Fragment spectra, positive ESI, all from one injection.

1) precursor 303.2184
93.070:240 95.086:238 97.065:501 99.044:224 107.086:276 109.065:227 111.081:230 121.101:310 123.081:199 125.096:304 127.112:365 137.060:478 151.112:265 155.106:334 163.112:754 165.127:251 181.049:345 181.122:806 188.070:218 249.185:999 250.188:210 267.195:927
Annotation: Small ions: 111.081 C7H11O+, 99.044 C5H7O2+, 97.065 C6H9O+, 95.086 C7H11+, 93.070 C7H9+. Formula: undetermined. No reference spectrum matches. Retention time: 173 s.

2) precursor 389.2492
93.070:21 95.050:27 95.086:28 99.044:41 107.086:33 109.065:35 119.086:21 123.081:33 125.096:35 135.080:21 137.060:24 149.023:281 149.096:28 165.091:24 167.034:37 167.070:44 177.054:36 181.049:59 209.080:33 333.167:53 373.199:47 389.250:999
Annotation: Small ions: 119.086 C9H11+, 109.065 C7H9O+, 107.086 C8H11+, 99.044 C5H7O2+, 95.086 C7H11+, 95.050 C6H7O+, 93.070 C7H9+. Formula: undetermined. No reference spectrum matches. Retention time: 195 s.

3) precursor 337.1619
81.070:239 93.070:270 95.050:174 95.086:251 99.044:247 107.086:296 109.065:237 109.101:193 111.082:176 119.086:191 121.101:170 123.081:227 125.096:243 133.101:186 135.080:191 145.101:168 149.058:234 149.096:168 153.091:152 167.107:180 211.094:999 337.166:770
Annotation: Small ions: 145.101 C11H13+, 119.086 C9H11+, 109.101 C8H13+, 109.065 C7H9O+, 107.086 C8H11+, 99.044 C5H7O2+, 95.086 C7H11+, 95.050 C6H7O+, 93.070 C7H9+, 81.070 C6H9+. Tentative formulas, best first: C16H26NaO6+ (96% of fragment height). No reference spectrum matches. Retention time: 246 s.

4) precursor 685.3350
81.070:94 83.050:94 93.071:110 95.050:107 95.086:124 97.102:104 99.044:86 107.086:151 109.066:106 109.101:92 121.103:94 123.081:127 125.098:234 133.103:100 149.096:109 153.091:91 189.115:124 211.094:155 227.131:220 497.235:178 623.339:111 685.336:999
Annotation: Small ions: 109.101 C8H13+, 107.086 C8H11+, 99.044 C5H7O2+, 97.102 C7H13+, 95.086 C7H11+, 95.050 C6H7O+, 83.050 C5H7O+, 81.070 C6H9+. Formula: undetermined. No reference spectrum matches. Retention time: 271 s.

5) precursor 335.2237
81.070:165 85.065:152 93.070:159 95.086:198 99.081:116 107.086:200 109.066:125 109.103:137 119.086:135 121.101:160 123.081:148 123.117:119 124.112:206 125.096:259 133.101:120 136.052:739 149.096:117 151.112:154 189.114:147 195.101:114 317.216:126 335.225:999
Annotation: Small ions: 124.112 C8H14N+, 123.117 C9H15+, 119.086 C9H11+, 107.086 C8H11+, 99.081 C6H11O+, 95.086 C7H11+, 93.070 C7H9+, 85.065 C5H9O+, 81.070 C6H9+. Formula: undetermined. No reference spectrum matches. Retention time: 283 s.

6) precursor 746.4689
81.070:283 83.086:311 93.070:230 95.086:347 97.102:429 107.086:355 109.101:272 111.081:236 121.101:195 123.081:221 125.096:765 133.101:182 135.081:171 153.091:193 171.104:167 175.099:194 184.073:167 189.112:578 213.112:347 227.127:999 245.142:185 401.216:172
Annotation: Small ions: 111.081 C7H11O+, 109.101 C8H13+, 107.086 C8H11+, 97.102 C7H13+, 95.086 C7H11+, 93.070 C7H9+, 83.086 C6H11+, 81.070 C6H9+. Tentative formulas, best first: C38H68NO13+ (100% of fragment height). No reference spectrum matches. Retention time: 308 s.

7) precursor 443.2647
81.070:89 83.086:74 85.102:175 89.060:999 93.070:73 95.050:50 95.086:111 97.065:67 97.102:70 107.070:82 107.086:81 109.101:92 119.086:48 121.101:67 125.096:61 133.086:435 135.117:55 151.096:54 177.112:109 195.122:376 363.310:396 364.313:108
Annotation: Best ion formula, uncertain: C20H43O8S+. Estimated probability 0.59. Retention time: 324 s.
Peaks: 81.070 C6H9+; 83.086 C6H11+; 85.102 C6H13+; 89.060 C4H9O2+; 93.070 C7H9+; 95.050 C6H7O+; 95.086 C7H11+; 97.065 C6H9O+; 97.102 C7H13+; 107.070 C4H11O3+; 107.086 C8H11+; 109.101 C8H13+; 119.086 C9H11+; 135.117 C10H15+; 151.096 C6H15O4+; 177.112 C8H17O4+; 195.122 C8H19O5+; 363.310 C20H43O5+ (SO3 lost)
Possible structures for C20H42O8S [M+H]+ (probability): CCCCCCCCCCCCOCCOCCOCCOCCOS(=O)(=O)O 0.38; something else 0.62

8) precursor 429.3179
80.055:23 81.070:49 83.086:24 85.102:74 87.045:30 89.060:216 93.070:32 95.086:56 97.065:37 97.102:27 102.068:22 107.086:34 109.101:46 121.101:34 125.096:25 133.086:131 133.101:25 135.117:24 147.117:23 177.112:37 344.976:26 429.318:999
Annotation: [M+Na]+ of C22H46O6; a weak lead is Laureth-5, CCCCCCCCCCCCOCCOCCOCCOCCOCCO or something close to it. Another ion of the same compound would help confirm this. Estimated probability 0.68. Retention time: 326 s.
Peaks: 81.070 C6H9+; 83.086 C6H11+; 85.102 C6H13+; 87.045 C4H7O2+; 93.070 C7H9+; 95.086 C7H11+; 97.065 C6H9O+; 97.102 C7H13+; 107.086 C8H11+; 109.101 C8H13+; 135.117 C10H15+; 147.117 C11H15+; 429.318 precursor

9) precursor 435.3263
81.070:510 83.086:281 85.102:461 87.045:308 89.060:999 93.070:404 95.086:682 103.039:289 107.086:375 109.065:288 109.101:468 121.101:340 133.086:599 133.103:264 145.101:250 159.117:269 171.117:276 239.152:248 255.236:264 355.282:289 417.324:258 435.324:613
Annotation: Small ions: 171.117 C13H15+, 159.117 C12H15+, 145.101 C11H13+, 109.101 C8H13+, 109.065 C7H9O+, 107.086 C8H11+, 103.039 C4H7O3+, 95.086 C7H11+, 93.070 C7H9+, 89.060 C4H9O2+, 87.045 C4H7O2+, 85.102 C6H13+, 83.086 C6H11+, 81.070 C6H9+. Commonly read as 89.060 (polyethylene glycol unit), though other structures fit. Formula: undetermined. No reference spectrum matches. Retention time: 337 s.

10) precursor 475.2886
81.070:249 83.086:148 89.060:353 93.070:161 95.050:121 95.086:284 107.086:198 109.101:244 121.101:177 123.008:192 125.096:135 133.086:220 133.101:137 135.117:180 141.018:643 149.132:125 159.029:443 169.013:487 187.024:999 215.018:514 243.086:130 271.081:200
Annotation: Likely formula C24H42O9 ([M+H]+, ion C24H43O9+). Likely class: Carboxylic acids and derivatives. Estimated probability 0.87. Retention time: 337 s.
Peaks: 81.070 C6H9+; 83.086 C6H11+; 89.060 C4H9O2+; 93.070 C7H9+; 95.050 C6H7O+; 95.086 C7H11+; 107.086 C8H11+; 109.101 C8H13+; 135.117 C10H15+; 141.018 C6H5O4+; 149.132 C11H17+; 159.029 C6H7O5+; 169.013 C7H5O5+; 187.024 C7H7O6+; 215.018 C8H7O7+; 243.086 C11H15O6+

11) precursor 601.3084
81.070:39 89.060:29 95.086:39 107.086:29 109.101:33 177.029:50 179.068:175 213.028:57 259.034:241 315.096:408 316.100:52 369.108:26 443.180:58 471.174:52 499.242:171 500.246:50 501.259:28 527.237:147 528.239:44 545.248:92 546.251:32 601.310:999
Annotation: Likely formula C28H51O10P ([M+Na]+, ion C28H51NaO10P+). Estimated probability 0.81. Retention time: 343 s.
Peaks: 81.070 C6H9+; 89.060 C4H9O2+; 95.086 C7H11+; 107.086 C8H11+; 109.101 C8H13+; 177.029 C4H11NaO4P+; 179.068 C8H12NaO3+; 213.028 C7H11NaO4P+; 259.034 C8H13NaO6P+; 315.096 C12H21NaO6P+; 369.108 C15H23NaO7P+; 443.180 C19H33NaO8P+; 471.174 C20H33NaO9P+; 499.242 C23H41NaO8P+; 527.237 C24H41NaO9P+ (C4H10O lost); 545.248 C24H43NaO10P+ (C4H8 lost); 601.310 precursor

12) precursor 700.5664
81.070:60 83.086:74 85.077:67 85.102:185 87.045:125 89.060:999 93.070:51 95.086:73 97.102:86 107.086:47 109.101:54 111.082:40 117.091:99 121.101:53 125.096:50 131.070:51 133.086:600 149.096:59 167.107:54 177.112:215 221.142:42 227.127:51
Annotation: Small ions: 117.091 C6H13O2+, 109.101 C8H13+, 97.102 C7H13+, 95.086 C7H11+, 93.070 C7H9+, 89.060 C4H9O2+, 87.045 C4H7O2+, 85.102 C6H13+, 85.077 C4H9N2+, 83.086 C6H11+, 81.070 C6H9+. Commonly read as 89.060 (polyethylene glycol unit), though other structures fit. Formula: undetermined. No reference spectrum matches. Retention time: 360 s.

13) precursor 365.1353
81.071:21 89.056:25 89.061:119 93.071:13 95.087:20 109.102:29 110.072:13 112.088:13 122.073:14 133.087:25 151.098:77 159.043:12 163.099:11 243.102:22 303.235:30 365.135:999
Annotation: The ion is C20H22NaO5+. Another ion of the same compound would help confirm this. Retention time: 370 s.

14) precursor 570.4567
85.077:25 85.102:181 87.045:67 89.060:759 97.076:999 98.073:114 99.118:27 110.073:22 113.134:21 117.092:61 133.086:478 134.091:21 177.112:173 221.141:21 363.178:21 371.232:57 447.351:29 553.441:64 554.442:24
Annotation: Likely formula C29H60O9 ([M+NH4]+, ion C29H64NO9+). This scan alone may not settle the call. Estimated probability 0.91. Retention time: 388 s.
Peaks: 85.102 C6H13+; 89.060 C4H9O2+; 177.112 C8H17O4+
Possible structures for C29H60O9 [M+NH4]+ (probability): CCCCCCCCCCCCCOCCOCCOCCOCCOCCOCCOCCOCCO 0.30; CC(C)CCCCCCCCCCOCCOCCOCCOCCOCCOCCOCCOCCO 0.06; something else 0.64

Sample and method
Source given for the study: drinking fountain
Mass spectrometer: Q Exactive
Preparation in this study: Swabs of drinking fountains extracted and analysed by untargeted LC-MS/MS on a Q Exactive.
Material: drinking fountain swab
Setting: public drinking fountain
Study: Wide MS Course Human Habitat Group 5
